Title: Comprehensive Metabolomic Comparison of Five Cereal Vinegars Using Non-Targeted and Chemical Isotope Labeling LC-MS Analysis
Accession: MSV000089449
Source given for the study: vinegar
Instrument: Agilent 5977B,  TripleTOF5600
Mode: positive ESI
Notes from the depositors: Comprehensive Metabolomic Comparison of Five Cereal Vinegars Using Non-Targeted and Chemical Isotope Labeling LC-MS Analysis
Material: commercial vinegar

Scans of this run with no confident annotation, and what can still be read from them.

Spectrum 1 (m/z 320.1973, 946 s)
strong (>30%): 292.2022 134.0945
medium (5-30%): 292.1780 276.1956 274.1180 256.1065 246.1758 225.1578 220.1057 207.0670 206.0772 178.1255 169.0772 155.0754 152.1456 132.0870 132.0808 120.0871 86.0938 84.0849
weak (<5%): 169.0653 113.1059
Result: Ranked ion formulas (unconfirmed): C15H31NO4P+, score 0.32. Precursor loses CO to 292.2022. Small ions: 132.0808 C9H10N+.

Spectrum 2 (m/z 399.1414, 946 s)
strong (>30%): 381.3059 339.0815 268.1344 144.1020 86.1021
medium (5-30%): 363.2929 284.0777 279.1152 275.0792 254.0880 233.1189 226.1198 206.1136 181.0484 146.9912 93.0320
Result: Ion formula probably C22H23O7+. This ion alone may not settle the call.

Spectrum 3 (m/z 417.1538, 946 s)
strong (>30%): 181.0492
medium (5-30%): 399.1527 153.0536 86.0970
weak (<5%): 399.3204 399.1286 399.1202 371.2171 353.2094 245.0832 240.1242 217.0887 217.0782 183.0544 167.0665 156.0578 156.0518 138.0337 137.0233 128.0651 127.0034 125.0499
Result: Likely formula C22H24O8 ([M+H]+, ion C22H25O8+). (p = 0.83).
Assigned peaks: 181.0492 C9H9O4+

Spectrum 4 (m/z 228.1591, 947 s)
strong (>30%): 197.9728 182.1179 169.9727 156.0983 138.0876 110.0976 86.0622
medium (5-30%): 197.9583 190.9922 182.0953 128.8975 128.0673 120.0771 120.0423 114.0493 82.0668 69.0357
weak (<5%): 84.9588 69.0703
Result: The ion is C12H22NO3+. Much of the strong signal is not assigned to this ion.

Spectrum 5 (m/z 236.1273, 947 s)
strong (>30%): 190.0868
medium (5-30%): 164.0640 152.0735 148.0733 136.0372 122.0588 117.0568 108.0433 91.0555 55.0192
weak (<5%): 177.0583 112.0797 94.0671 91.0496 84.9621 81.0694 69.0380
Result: Ranked ion formulas (unconfirmed): C13H18NO3+, score 0.24. Precursor loses C2H6O to 190.0868.

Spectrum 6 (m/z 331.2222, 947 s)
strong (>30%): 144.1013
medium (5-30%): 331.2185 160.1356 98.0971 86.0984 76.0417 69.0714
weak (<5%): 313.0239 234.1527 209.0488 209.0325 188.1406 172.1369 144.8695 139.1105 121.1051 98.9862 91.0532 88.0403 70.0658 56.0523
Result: Ranked ion formulas (unconfirmed): C16H31N2O5+, score 0.09. Small ions: 98.0971 C6H12N+.

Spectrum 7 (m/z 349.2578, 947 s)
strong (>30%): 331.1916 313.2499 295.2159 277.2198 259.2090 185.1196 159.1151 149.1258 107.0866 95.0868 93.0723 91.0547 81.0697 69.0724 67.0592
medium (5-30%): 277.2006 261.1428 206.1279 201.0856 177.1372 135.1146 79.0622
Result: Ion formula probably C18H37O6+.

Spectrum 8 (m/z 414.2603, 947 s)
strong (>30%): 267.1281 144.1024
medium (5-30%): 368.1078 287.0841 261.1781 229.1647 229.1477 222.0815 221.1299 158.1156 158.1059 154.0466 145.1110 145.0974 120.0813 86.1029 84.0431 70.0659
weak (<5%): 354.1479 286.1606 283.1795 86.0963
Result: Small ions: 120.0813 C8H10N+, 70.0659 C4H8N+.

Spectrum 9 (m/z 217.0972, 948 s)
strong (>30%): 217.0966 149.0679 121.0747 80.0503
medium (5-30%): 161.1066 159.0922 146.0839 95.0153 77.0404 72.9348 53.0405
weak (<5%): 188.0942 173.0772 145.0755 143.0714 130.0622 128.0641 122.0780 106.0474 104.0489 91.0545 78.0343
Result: Ion formula probably C12H13N2O2+. The call may need more than this one scan.

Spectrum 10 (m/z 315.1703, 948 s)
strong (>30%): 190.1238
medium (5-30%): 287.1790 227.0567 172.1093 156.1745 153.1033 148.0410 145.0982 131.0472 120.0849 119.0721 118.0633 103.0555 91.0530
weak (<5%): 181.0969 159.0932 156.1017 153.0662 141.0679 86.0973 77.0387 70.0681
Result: Likely formula C18H22N2O3 ([M+H]+, ion C18H23N2O3+). (p = 0.78).
Assigned peaks: 227.0567 C13H9NO3+•; 190.1238 C12H16NO+ (loss of C6H7NO2); 181.0969 C9H13N2O2+ (loss of C9H10O); 153.1033 C8H13N2O+ (loss of C10H10O2); 145.0982 C6H13N2O2+ (loss of C12H10O); 119.0721 C8H9N+•; 103.0555 C8H7+

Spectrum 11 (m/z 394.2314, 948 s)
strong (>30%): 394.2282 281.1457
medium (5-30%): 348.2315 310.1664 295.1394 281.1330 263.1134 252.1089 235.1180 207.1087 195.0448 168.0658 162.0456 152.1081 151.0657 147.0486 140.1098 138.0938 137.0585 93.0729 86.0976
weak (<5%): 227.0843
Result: Small ions: 152.1081 C9H14NO+, 86.0976 C5H12N+.

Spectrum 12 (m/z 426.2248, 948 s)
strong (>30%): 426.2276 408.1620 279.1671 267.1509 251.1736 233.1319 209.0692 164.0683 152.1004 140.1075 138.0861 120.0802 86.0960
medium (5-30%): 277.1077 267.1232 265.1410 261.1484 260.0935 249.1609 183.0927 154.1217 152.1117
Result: Small ions: 86.0960 C5H12N+.

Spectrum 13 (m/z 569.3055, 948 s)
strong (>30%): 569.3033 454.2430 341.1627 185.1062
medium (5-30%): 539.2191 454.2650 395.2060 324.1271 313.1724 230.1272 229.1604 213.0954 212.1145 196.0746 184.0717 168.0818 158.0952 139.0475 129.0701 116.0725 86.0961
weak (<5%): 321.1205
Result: Small ions: 129.0701 C10H9+, 86.0961 C5H12N+.

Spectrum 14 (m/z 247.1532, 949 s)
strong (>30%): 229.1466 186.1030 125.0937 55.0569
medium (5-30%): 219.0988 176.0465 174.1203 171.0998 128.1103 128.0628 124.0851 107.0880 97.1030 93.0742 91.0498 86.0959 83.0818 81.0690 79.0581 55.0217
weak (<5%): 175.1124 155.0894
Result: Ion formula probably C12H23O5+. Much of the strong signal is not assigned to this ion.

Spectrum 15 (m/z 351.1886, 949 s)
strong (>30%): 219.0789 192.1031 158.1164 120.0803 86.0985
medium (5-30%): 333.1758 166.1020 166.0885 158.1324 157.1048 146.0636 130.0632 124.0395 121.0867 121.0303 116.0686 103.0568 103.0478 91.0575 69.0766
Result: Ion formula probably C18H27N2O5+. This ion alone may not settle the call.

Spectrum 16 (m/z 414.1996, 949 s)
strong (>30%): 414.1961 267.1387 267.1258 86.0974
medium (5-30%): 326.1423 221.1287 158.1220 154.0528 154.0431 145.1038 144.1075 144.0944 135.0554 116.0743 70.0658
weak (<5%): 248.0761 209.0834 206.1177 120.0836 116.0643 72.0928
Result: Small ions: 86.0974 C5H12N+, 70.0658 C4H8N+.

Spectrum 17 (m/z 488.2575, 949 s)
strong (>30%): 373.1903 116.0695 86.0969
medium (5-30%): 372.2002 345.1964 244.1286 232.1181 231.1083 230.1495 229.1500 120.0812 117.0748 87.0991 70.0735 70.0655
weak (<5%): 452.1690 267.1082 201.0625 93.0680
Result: Small ions: 120.0812 C8H10N+, 86.0969 C5H12N+, 70.0655 C4H8N+.

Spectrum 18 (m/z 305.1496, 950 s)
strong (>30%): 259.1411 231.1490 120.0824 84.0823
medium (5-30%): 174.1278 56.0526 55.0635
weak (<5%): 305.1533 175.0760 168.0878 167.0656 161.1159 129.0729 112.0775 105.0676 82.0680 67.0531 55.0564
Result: Precursor loses C2H2O3 to 231.1490. Small ions: 174.1278 C12H16N+.

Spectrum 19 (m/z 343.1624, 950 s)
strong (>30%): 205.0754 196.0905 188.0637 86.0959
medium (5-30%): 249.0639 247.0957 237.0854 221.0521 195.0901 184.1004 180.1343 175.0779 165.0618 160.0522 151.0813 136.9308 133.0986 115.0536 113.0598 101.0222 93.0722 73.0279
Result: Small ions: 86.0959 C5H12N+, 73.0279 C3H5O2+.

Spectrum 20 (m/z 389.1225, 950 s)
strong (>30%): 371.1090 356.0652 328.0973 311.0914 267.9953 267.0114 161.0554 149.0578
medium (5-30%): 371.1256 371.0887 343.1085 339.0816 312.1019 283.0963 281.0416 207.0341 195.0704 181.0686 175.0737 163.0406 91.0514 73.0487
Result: Ion formula probably C20H21O8+.

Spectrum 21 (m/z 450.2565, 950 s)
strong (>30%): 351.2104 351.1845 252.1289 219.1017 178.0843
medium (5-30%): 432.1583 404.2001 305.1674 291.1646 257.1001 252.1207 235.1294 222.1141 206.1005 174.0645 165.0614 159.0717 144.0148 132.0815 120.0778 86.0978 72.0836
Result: Small ions: 132.0815 C9H10N+.

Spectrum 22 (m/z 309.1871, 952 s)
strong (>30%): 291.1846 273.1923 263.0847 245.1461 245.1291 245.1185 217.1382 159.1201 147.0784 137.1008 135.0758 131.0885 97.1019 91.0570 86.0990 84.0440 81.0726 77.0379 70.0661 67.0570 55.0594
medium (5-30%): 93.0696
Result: Small ions: 97.1019 C7H13+, 93.0696 C7H9+, 84.0440 C4H6NO+, 70.0661 C4H8N+.
